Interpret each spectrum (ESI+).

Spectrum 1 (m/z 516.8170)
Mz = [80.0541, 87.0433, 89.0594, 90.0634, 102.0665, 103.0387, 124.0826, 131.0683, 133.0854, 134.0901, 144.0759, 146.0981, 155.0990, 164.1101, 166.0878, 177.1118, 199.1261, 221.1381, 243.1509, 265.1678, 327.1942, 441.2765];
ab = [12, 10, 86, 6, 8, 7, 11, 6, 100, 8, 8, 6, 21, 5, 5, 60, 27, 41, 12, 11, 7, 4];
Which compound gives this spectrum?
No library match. No formula scored well. Small ions: 144.0759 C5H10N3O2+, 103.0387 C4H7O3+, 89.0594 C4H9O2+, 87.0433 C4H7O2+. Often a marker: 89.0594 (polyethylene glycol unit); isomers are possible. RT 3.5 min.

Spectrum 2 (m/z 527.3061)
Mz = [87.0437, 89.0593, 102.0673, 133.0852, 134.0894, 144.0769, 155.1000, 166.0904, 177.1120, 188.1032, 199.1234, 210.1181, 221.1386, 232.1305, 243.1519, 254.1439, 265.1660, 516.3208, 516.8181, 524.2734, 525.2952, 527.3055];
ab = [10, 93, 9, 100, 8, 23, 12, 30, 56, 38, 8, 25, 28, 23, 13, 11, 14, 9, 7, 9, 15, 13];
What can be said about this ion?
Best ion formula, uncertain: C24H47O12+. This scan alone may not settle the call. RT 3.5 min.
Peak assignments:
- 87.0437 C4H7O2+
- 89.0593 C4H9O2+
- 221.1386 C10H21O5+
- 527.3055 C24H47O12+ precursor

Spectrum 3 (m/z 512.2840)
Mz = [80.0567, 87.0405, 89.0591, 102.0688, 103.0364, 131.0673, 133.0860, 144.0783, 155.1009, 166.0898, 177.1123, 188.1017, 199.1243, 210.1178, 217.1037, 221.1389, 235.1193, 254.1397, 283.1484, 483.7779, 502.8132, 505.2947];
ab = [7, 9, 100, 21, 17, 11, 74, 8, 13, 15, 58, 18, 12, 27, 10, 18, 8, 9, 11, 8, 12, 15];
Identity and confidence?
Best ion formula, uncertain: C26H42NO9+. This ion alone may not settle the call. RT 3.5 min.
Peak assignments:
- 89.0591 C4H9O2+
- 221.1389 C10H21O5+
- 254.1397 C13H20NO4+

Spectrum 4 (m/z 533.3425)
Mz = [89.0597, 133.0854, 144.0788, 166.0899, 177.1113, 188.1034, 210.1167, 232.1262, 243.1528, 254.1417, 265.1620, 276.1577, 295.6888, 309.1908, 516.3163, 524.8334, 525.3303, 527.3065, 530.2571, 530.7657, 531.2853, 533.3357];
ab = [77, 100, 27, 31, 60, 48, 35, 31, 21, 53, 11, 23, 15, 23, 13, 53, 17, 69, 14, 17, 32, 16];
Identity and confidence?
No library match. No formula scored well. Neutral losses: NH3 to 516.3163. Small ions: 89.0597 C4H9O2+. Often a marker: 89.0597 (polyethylene glycol unit); isomers are possible. RT 3.5 min.

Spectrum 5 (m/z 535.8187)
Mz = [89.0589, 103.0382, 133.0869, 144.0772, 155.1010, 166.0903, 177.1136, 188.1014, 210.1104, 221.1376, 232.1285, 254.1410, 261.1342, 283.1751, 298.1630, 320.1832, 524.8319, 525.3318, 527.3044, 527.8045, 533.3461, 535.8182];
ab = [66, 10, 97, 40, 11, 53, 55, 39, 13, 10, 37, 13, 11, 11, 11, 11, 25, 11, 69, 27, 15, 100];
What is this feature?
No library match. No formula scored well. Small ions: 103.0382 C4H7O3+, 89.0589 C4H9O2+. Often a marker: 89.0589 (polyethylene glycol unit); isomers are possible. RT 3.5 min.

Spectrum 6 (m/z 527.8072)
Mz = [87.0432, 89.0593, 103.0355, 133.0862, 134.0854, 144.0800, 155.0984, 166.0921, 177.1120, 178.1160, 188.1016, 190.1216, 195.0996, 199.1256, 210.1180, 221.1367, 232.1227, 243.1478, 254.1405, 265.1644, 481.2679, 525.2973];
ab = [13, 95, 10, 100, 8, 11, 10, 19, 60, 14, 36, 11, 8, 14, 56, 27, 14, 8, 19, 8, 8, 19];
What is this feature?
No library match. No formula scored well. Small ions: 144.0800 C10H10N+, 89.0593 C4H9O2+, 87.0432 C4H7O2+. Often a marker: 89.0593 (polyethylene glycol unit); isomers are possible. RT 3.5 min.

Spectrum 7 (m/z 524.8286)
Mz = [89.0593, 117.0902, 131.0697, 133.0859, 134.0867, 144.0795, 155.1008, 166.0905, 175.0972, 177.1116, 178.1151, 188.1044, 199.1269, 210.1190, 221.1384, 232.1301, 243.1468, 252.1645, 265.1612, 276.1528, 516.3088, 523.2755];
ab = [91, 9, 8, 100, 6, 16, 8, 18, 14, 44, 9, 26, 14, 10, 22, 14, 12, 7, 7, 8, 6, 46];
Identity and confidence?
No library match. No formula scored well. Small ions: 89.0593 C4H9O2+. Often a marker: 89.0593 (polyethylene glycol unit); isomers are possible. RT 3.5 min.

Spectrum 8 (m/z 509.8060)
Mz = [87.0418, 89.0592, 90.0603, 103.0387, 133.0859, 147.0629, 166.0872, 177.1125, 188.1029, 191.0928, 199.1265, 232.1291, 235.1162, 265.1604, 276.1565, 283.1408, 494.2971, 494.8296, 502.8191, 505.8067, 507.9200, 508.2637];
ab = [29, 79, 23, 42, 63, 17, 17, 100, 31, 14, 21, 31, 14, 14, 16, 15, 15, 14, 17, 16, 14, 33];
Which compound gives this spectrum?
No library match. No formula scored well. Small ions: 103.0387 C4H7O3+, 89.0592 C4H9O2+. Often a marker: 89.0592 (polyethylene glycol unit); isomers are possible. RT 3.5 min.

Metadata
Sample origin: Homo sapiens
Instrument: maXis
Study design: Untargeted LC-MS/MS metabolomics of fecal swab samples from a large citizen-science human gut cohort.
Material: feces
Clinical group: healthy
Extract: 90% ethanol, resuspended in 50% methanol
Dataset: AmericanGut3K dataset
Tags: Fecal
